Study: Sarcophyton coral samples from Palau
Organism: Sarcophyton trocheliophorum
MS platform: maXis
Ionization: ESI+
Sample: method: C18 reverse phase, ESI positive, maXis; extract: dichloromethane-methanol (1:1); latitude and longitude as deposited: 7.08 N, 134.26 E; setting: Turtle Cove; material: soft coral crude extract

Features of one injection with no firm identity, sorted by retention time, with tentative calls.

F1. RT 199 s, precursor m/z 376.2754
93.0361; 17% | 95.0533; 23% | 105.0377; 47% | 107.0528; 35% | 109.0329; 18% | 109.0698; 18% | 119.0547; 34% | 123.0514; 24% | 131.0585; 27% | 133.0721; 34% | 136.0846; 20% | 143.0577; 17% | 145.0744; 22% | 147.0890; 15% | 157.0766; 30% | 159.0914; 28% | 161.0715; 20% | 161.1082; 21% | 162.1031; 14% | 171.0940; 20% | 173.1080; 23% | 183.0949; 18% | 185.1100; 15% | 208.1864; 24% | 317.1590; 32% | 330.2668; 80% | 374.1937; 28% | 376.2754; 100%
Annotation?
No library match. No formula scored well.

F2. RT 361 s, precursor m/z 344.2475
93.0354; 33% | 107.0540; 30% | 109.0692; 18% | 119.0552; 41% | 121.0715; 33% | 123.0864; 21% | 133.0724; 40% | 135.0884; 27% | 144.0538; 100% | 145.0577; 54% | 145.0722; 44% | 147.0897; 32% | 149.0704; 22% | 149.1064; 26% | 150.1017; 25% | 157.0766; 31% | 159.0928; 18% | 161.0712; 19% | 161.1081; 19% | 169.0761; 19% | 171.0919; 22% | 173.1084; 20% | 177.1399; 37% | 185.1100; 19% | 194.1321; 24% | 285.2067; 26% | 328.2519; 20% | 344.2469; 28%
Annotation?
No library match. No formula scored well.

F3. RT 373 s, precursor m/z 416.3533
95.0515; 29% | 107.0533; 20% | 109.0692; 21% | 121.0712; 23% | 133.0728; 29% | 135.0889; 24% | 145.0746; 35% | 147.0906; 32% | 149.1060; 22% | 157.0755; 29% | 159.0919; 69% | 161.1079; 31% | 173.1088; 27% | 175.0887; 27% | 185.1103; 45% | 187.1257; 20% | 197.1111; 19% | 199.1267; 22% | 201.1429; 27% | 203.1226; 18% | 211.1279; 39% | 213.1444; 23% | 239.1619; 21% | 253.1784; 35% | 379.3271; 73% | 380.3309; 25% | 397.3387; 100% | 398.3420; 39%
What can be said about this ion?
Ion formula probably C27H46NO2+. Some main peaks are unassigned, so the spectrum may be mixed.

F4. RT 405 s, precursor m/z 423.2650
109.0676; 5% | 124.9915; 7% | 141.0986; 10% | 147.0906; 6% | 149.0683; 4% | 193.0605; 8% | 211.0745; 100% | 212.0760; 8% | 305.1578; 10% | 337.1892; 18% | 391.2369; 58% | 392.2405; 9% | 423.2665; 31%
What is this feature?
C26H35N2O3+; most likely C26H34N2O3 as [M+H]+. No structure assigned.
Fragment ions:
- 193.0605 = C9H9N2O3+
- 211.0745 = C14H11O2+
- 391.2369 = C25H31N2O2+
- 423.2665 = C26H35N2O3+ precursor

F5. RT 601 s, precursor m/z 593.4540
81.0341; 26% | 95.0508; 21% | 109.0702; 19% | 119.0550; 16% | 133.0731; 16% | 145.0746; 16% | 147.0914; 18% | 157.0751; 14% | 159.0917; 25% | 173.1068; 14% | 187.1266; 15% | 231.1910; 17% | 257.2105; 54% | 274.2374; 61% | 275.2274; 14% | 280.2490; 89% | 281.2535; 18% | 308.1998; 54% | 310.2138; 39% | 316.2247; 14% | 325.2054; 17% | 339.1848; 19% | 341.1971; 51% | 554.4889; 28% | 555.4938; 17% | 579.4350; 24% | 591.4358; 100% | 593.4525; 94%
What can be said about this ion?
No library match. No formula scored well.

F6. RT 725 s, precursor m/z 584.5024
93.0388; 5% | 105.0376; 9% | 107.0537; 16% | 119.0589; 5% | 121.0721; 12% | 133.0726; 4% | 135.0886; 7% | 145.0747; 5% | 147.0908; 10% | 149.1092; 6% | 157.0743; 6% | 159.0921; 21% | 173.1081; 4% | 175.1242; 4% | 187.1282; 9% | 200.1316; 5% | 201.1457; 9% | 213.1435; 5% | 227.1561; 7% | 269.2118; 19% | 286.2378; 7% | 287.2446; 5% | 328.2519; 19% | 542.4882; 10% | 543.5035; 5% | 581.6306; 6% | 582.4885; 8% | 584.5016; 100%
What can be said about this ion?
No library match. No formula scored well.
